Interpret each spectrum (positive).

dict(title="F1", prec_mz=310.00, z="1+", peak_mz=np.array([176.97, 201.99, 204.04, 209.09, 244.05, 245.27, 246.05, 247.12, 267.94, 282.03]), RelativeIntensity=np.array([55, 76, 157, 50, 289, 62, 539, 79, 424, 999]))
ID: Likely inorganic or metal-containing ion. This scan alone may not settle the call. Observed at 54 s. Collision energy 35.

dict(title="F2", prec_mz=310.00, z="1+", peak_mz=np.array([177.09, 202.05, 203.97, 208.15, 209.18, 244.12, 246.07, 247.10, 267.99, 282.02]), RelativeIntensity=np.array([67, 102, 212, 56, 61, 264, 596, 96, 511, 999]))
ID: Likely inorganic or metal-containing ion. This scan alone may not settle the call. Observed at 57 s. Collision energy 35.

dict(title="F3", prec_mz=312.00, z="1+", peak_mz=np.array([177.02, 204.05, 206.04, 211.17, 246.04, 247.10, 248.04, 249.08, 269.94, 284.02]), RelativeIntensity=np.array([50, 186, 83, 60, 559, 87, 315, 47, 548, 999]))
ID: Likely inorganic or metal-containing ion. This scan alone may not settle the call. Observed at 65 s. Collision energy 35.

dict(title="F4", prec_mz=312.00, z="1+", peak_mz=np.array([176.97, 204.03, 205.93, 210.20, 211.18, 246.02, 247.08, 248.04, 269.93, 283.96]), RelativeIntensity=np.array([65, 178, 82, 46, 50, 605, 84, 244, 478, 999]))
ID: Likely inorganic or metal-containing ion. This scan alone may not settle the call. Observed at 58 s. Collision energy 35.

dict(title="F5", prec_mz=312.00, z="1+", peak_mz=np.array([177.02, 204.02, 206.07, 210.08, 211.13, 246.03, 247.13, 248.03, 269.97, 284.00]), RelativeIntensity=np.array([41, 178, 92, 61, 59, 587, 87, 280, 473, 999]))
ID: Likely inorganic or metal-containing ion. This scan alone may not settle the call. Observed at 62 s. Collision energy 35.

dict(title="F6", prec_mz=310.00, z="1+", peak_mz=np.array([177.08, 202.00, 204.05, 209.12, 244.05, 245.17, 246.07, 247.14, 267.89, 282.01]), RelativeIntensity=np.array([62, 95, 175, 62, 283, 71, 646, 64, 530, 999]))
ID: Likely inorganic or metal-containing ion. This scan alone may not settle the call. Observed at 63 s. Collision energy 35.

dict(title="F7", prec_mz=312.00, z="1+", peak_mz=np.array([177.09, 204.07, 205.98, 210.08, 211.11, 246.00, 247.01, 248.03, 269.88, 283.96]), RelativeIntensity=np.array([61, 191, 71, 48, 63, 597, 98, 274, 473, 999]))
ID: Likely inorganic or metal-containing ion. This scan alone may not settle the call. Observed at 68 s. Collision energy 35.

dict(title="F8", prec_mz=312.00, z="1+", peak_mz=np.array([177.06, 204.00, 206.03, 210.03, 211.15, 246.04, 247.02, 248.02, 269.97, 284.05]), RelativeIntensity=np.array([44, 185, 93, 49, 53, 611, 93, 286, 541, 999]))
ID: Likely inorganic or metal-containing ion. This scan alone may not settle the call. Observed at 52 s. Collision energy 35.

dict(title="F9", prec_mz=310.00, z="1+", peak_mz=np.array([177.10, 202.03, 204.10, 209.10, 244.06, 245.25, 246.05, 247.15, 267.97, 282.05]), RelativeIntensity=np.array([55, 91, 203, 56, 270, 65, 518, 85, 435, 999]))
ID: Likely inorganic or metal-containing ion. This scan alone may not settle the call. Observed at 49 s. Collision energy 35.

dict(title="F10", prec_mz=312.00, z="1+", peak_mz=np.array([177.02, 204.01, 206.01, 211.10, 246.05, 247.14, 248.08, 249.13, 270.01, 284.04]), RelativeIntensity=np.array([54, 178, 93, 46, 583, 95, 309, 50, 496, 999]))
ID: Likely inorganic or metal-containing ion. This scan alone may not settle the call. Observed at 64 s. Collision energy 35.

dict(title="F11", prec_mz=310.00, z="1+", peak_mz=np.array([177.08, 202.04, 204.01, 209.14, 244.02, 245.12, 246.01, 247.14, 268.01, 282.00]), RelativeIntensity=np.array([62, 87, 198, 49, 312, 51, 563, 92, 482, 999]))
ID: Likely inorganic or metal-containing ion. This scan alone may not settle the call. Observed at 68 s. Collision energy 35.

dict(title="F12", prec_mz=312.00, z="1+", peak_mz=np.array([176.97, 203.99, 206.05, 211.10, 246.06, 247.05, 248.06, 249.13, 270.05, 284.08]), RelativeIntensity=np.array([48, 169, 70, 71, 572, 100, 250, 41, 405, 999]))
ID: Likely inorganic or metal-containing ion. This scan alone may not settle the call. Observed at 73 s. Collision energy 35.

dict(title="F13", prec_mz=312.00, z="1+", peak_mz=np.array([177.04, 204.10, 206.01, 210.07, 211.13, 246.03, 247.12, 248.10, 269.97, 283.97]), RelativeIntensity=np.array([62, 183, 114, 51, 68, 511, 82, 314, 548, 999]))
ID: Likely inorganic or metal-containing ion. This scan alone may not settle the call. Observed at 50 s. Collision energy 35.

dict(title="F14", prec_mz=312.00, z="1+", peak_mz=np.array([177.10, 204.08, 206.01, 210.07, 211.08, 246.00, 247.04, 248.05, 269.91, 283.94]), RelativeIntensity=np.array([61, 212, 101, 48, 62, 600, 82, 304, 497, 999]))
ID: Likely inorganic or metal-containing ion. This scan alone may not settle the call. Observed at 47 s. Collision energy 35.

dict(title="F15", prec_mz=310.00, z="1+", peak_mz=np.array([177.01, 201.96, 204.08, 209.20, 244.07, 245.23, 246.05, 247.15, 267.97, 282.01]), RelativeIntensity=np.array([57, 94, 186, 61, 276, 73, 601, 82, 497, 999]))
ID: Likely inorganic or metal-containing ion. This scan alone may not settle the call. Observed at 60 s. Collision energy 35.

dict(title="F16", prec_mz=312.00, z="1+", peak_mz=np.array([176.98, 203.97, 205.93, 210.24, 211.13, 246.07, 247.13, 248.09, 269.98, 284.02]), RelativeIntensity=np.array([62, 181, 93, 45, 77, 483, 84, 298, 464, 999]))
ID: Likely inorganic or metal-containing ion. This scan alone may not settle the call. Observed at 56 s. Collision energy 35.

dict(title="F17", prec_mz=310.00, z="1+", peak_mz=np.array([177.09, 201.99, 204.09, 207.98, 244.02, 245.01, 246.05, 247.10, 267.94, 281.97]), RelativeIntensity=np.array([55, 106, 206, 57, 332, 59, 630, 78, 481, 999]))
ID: Likely inorganic or metal-containing ion. This scan alone may not settle the call. Observed at 71 s. Collision energy 35.

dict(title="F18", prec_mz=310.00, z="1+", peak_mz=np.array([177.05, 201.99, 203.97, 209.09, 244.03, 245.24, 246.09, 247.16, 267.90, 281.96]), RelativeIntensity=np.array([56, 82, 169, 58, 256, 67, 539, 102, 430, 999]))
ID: Likely inorganic or metal-containing ion. This scan alone may not settle the call. Observed at 72 s. Collision energy 35.

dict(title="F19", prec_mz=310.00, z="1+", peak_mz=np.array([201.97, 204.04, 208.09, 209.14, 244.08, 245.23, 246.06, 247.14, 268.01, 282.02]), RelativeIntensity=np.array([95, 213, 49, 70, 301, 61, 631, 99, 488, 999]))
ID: Likely inorganic or metal-containing ion. This scan alone may not settle the call. Observed at 59 s. Collision energy 35.

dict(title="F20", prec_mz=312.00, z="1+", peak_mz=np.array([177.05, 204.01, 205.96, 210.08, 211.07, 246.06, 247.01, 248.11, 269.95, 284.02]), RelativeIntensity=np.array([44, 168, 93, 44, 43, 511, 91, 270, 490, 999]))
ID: Likely inorganic or metal-containing ion. This scan alone may not settle the call. Observed at 70 s. Collision energy 35.

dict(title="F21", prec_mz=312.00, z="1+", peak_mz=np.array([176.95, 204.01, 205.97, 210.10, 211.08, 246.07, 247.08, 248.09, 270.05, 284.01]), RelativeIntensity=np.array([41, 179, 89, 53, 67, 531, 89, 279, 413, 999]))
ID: Likely inorganic or metal-containing ion. This scan alone may not settle the call. Observed at 49 s. Collision energy 35.

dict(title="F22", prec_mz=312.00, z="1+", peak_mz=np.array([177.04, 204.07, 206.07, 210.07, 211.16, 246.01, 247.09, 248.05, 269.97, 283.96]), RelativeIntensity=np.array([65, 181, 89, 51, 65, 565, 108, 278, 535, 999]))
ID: Likely inorganic or metal-containing ion. This scan alone may not settle the call. Observed at 71 s. Collision energy 35.

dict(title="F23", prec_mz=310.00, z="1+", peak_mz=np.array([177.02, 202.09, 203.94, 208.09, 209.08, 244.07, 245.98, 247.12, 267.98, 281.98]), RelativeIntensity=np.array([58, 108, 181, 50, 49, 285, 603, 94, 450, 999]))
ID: Likely inorganic or metal-containing ion. This scan alone may not settle the call. Observed at 74 s. Collision energy 35.

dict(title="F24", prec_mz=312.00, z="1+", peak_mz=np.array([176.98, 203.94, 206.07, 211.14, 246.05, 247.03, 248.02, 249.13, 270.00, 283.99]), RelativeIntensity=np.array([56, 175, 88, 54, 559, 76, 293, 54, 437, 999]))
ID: Likely inorganic or metal-containing ion. This scan alone may not settle the call. Observed at 53 s. Collision energy 35.

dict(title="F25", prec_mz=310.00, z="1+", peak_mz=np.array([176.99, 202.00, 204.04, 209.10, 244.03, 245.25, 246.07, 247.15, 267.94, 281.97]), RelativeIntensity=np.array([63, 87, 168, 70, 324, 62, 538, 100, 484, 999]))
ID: Likely inorganic or metal-containing ion. Observed at 52 s. Collision energy 35.

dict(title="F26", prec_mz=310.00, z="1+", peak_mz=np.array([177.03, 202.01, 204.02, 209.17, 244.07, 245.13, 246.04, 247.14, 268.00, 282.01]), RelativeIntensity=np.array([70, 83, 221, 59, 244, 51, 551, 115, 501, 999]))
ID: Likely inorganic or metal-containing ion. This scan alone may not settle the call. Observed at 66 s. Collision energy 35.

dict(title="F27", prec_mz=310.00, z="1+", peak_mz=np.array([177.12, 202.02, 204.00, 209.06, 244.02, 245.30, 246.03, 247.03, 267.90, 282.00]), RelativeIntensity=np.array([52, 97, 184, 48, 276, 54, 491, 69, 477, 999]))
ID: Likely inorganic or metal-containing ion. This scan alone may not settle the call. Observed at 56 s. Collision energy 35.

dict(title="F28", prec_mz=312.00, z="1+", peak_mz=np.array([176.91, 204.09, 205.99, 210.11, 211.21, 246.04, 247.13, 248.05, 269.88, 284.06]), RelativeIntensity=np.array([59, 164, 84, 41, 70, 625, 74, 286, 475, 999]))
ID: Likely inorganic or metal-containing ion. This scan alone may not settle the call. Observed at 61 s. Collision energy 35.

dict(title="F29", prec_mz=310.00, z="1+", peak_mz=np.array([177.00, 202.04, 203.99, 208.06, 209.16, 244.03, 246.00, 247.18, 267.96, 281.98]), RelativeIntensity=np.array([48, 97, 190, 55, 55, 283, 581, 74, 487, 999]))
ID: Likely inorganic or metal-containing ion. This scan alone may not settle the call. Observed at 69 s. Collision energy 35.

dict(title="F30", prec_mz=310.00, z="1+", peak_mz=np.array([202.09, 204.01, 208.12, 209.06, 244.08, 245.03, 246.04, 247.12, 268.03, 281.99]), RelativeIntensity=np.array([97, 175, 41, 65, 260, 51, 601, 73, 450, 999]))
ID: Likely inorganic or metal-containing ion. This scan alone may not settle the call. Observed at 62 s. Collision energy 35.

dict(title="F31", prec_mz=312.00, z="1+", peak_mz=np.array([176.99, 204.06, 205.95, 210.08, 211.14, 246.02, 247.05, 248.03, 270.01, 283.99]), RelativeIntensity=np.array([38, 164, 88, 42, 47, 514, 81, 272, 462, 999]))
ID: Likely inorganic or metal-containing ion. This scan alone may not settle the call. Observed at 59 s. Collision energy 35.

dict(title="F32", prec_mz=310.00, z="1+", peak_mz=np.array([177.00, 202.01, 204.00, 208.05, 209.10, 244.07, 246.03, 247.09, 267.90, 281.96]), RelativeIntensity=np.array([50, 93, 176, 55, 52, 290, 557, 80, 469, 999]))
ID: Likely inorganic or metal-containing ion. Observed at 48 s. Collision energy 35.

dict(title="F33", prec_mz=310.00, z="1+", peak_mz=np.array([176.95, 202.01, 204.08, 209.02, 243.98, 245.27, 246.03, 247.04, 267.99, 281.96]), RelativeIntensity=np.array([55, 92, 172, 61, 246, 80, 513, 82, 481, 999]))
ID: Likely inorganic or metal-containing ion. This scan alone may not settle the call. Observed at 51 s. Collision energy 35.

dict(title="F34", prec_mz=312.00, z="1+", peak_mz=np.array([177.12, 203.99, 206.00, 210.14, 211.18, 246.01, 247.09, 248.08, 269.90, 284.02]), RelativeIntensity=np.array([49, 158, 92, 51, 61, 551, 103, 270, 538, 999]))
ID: Likely inorganic or metal-containing ion. This scan alone may not settle the call. Observed at 55 s. Collision energy 35.

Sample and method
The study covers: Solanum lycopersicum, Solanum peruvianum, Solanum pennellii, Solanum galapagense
Acquired on: LTQ-FT (Thermo Fisher Scientific)
This injection: cultivar: Micro-Tom; tissue: fruit; organism: Solanum lycopersicum
Study: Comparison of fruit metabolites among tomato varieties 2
